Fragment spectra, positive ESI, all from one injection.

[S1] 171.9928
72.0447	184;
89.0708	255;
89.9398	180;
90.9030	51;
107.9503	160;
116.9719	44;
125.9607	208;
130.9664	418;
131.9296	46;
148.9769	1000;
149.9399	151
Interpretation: Reads as inorganic or metal-containing ion. Estimated probability 0.80. tR 73 s.

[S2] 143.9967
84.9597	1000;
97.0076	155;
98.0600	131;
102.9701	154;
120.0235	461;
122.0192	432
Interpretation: Reads as inorganic or metal-containing ion. This scan alone may not settle the call. Estimated probability 0.78. tR 63 s.

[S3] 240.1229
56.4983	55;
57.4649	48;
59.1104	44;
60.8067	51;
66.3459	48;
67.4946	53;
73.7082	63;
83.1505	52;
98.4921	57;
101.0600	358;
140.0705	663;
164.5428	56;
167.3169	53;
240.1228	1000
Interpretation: Likely formula C12H17NO4 ([M+H]+, ion C12H18NO4+). Estimated probability 0.78. tR 72 s.
Fragment ions: 101.0600 = C5H9O2+; 140.0705 = C7H10NO2+; 240.1228 = C12H18NO4+ (precursor)

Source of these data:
Source: Rattus
Instrument: Q Exactive
Preparation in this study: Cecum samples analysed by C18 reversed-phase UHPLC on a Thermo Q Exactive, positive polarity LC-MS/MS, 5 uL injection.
Material: cecum
Method: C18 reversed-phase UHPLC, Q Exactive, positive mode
Title: SEED - Rat Cecum
